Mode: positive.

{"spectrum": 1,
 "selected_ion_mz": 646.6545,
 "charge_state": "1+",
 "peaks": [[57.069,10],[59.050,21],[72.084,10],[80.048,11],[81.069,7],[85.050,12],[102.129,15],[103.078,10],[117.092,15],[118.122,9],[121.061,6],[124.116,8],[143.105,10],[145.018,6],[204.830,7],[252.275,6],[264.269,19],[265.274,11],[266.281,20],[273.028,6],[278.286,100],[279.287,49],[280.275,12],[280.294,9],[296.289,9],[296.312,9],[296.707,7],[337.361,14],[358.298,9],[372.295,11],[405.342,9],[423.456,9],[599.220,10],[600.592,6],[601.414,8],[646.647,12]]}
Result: Fragments with one fitting formula: 118.122 C6H16NO+, 102.129 C6H16N+, 59.050 C3H7O+, 57.069 C4H9+. RT 360 s.

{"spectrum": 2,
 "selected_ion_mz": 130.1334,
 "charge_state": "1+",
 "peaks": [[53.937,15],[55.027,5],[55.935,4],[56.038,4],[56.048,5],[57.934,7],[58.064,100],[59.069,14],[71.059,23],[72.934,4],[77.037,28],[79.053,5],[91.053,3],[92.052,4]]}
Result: Likely formula C6H15N3 ([M+H]+, ion C6H16N3+). This scan alone may not settle the call. RT 28 s.
Peak assignments: 58.064 C3H8N+
Chance of each structure for C6H15N3 [M+H]+: 1,4,7-Triazacyclononane, C1CNCCNCCN1 0.32; none of these 0.68

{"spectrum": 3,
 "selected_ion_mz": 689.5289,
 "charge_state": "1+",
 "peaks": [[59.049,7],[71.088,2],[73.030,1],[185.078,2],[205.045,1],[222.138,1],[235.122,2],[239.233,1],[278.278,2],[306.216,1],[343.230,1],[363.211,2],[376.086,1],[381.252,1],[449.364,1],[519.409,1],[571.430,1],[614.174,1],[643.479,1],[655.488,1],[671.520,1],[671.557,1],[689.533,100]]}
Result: Mass differences fit H2O to 671.520. Fragments with one fitting formula: 73.030 C3H5O2+, 59.049 C3H7O+. Tentative formulas, best first: C37H73N2O9+ 0.11. RT 309 s.

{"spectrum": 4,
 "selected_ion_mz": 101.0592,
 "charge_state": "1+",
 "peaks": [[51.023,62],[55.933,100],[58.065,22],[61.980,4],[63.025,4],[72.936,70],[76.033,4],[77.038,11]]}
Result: Likely formula C5H8O2 ([M+H]+, ion C5H9O2+). Much of the strong signal is not assigned to this ion. RT 37 s.

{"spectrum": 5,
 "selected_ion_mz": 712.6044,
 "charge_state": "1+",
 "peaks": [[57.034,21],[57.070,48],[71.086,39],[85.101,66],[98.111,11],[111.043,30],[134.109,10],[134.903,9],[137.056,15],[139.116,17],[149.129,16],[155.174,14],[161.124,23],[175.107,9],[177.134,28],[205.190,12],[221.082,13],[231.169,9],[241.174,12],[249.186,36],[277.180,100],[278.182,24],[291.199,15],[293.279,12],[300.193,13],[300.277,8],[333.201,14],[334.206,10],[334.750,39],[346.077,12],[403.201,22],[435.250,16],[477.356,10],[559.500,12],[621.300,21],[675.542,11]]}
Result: Fragments with one fitting formula: 85.101 C6H13+, 71.086 C5H11+, 57.070 C4H9+, 57.034 C3H5O+. RT 309 s.

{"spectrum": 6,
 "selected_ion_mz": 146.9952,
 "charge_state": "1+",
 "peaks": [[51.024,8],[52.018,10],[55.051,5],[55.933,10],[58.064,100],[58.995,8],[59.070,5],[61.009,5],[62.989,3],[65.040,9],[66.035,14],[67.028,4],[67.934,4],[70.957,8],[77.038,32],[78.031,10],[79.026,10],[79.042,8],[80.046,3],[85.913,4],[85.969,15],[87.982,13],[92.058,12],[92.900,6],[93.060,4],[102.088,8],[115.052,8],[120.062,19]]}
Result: Mass differences fit C3H9NO2 to 55.933. Fragments with one fitting formula: 66.035 C4H4N+, 52.018 C3H2N+. RT 94 s.

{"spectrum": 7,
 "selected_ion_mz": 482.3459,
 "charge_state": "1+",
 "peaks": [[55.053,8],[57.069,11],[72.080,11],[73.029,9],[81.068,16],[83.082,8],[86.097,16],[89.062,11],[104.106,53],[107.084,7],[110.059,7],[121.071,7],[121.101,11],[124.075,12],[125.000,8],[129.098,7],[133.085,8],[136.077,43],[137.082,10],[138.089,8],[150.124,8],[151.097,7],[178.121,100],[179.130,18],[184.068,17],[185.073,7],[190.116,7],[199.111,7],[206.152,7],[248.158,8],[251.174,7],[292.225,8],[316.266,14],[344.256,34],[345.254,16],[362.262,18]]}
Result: Fragments with one fitting formula: 121.101 C9H13+, 104.106 C5H14NO+, 86.097 C5H12N+, 73.029 C3H5O2+, 72.080 C4H10N+, 57.069 C4H9+, 55.053 C4H7+. RT 222 s.

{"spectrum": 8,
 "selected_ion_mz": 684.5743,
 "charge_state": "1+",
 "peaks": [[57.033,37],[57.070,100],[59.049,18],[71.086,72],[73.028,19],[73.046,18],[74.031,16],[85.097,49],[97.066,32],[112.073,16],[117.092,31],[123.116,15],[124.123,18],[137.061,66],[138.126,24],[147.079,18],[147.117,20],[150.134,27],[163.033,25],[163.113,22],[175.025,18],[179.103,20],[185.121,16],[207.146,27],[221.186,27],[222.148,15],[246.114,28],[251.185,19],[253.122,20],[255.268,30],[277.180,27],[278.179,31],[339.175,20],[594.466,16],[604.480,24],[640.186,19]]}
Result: Fragments with one fitting formula: 147.117 C11H15+, 97.066 C6H9O+, 73.028 C3H5O2+, 71.086 C5H11+, 59.049 C3H7O+, 57.070 C4H9+, 57.033 C3H5O+. RT 294 s.

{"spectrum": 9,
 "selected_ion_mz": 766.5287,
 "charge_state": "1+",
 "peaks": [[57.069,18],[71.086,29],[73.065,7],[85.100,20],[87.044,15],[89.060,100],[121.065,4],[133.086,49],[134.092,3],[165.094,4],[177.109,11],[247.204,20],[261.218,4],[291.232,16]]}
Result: Tentatively CCCCCCCCCc1ccc(OCCOCCOCCOCCOCCOCCOCCOCCOCCOCCOCCOCCO)cc1 or a related isomer (C39H72O13, [M+NH4]+). Class: Phenol ethers. RT 205 s.
Peak assignments: 57.069 C4H9+; 71.086 C5H11+; 73.065 C4H9O+; 85.100 C6H13+; 87.044 C4H7O2+; 89.060 C4H9O2+; 133.086 C6H13O3+; 247.204 C17H27O+; 291.232 C19H31O2+
Chance of each structure for C39H72O13 [M+NH4]+: CCCCCCCCCc1ccc(OCCOCCOCCOCCOCCOCCOCCOCCOCCOCCOCCOCCO)cc1 0.34; CCCCCCC(C)(C)c1ccc(OCCOCCOCCOCCOCCOCCOCCOCCOCCOCCOCCOCCO)cc1 0.10; CCC(C)CCC(CC)c1ccc(OCCOCCOCCOCCOCCOCCOCCOCCOCCOCCOCCOCCO)cc1 0.06; CCCCC(CCCC)c1ccc(OCCOCCOCCOCCOCCOCCOCCOCCOCCOCCOCCOCCO)cc1 0.03; none of these 0.47

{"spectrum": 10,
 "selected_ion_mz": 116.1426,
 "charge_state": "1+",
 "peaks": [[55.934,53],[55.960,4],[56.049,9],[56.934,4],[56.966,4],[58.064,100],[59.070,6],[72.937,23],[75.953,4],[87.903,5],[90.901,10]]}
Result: Fragments with one fitting formula: 58.064 C3H8N+. RT 21 s.

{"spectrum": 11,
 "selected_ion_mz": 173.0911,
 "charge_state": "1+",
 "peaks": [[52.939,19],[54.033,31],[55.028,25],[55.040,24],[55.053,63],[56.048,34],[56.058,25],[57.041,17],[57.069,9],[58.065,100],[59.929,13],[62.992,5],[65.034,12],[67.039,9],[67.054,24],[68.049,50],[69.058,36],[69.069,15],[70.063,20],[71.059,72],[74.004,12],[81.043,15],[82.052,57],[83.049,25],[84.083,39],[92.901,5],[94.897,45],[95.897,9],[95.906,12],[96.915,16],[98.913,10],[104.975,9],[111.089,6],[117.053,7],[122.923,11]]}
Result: Likely formula C7H12N2O3 ([M+H]+, ion C7H13N2O3+). RT 19 s.
Peak assignments: 54.033 C3H4N+; 55.028 C2H3N2+; 55.053 C4H7+; 56.048 C3H6N+; 57.069 C4H9+; 58.065 C3H8N+; 67.054 C5H7+; 68.049 C4H6N+; 69.069 C5H9+; 71.059 C3H7N2+; 83.049 C5H7O+; 117.053 C5H9O3+

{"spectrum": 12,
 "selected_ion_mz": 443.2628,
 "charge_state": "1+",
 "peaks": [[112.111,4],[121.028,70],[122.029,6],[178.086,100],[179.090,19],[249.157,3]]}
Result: Likely formula C24H34N4O4 ([M+H]+, ion C24H35N4O4+). RT 45 s.
Peak assignments: 121.028 C7H5O2+; 178.086 C10H12NO2+
Chance of each structure for C24H34N4O4 [M+H]+: O=C(NCCCNCCCCNCCCNC(=O)c1ccccc1O)c1ccccc1O 0.13; O=C(NCCCNCCCCNCCCNC(=O)c1ccc(O)cc1)c1ccc(O)cc1 (in silico) 0.03; none of these 0.84

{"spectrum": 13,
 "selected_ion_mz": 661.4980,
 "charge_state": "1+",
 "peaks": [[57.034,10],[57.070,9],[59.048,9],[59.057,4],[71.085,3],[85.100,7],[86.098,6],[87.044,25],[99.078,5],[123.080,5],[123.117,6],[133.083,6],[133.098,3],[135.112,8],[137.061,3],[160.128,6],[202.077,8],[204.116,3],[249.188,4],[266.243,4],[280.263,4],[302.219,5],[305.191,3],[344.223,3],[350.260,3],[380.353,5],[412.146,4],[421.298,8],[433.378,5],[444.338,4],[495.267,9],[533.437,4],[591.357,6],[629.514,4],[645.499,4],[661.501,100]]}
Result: Fragments with one fitting formula: 123.117 C9H15+, 87.044 C4H7O2+, 85.100 C6H13+, 71.085 C5H11+, 59.048 C3H7O+, 57.070 C4H9+, 57.034 C3H5O+. RT 294 s.

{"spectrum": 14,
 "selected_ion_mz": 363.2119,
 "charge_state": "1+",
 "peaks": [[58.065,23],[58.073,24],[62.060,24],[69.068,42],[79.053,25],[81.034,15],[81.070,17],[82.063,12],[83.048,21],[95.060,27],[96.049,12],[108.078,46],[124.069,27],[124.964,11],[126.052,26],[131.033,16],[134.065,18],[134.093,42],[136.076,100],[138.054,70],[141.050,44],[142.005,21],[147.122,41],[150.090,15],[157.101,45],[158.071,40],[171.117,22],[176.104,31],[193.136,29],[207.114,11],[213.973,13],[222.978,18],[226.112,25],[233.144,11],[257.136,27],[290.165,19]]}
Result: Fragments with one fitting formula: 171.117 C13H15+, 81.070 C6H9+, 62.060 C2H8NO+, 58.065 C3H8N+. RT 192 s.

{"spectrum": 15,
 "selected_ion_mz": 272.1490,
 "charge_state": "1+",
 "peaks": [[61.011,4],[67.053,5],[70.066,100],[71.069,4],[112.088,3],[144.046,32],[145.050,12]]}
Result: Tentative formulas, best first: C13H22NO5+ 0.67. If C13H22NO5+: main product ions: 144.046 C9H6NO+, 70.066 C4H8N+, 67.053 C5H7+. RT 75 s.

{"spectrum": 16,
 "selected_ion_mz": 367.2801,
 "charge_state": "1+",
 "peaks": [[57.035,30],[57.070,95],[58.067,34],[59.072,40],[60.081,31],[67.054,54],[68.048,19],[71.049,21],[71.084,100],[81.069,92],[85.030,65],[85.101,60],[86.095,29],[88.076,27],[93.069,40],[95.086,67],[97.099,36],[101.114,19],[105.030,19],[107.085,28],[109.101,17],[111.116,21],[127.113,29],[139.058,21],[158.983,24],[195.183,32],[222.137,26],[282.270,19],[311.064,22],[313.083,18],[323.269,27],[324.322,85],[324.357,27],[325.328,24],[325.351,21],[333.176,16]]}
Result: Fragments with one fitting formula: 127.113 C8H15O+, 111.116 C8H15+, 109.101 C8H13+, 95.086 C7H11+, 88.076 C4H10NO+, 86.095 C5H12N+, 85.101 C6H13+, 85.030 C4H5O2+, 60.081 C3H10N+, 57.070 C4H9+. RT 225 s.

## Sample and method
Source given for the study: Marine sponges, algae and tunicates
Study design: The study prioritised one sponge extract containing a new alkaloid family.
Run details: extract: n-BuOH partition of EtOH extract; method: UPLC-QTOF MS/MS, Agilent 6545; material: marine sponge n-BuOH extract
Study: Marine Specimens Lab
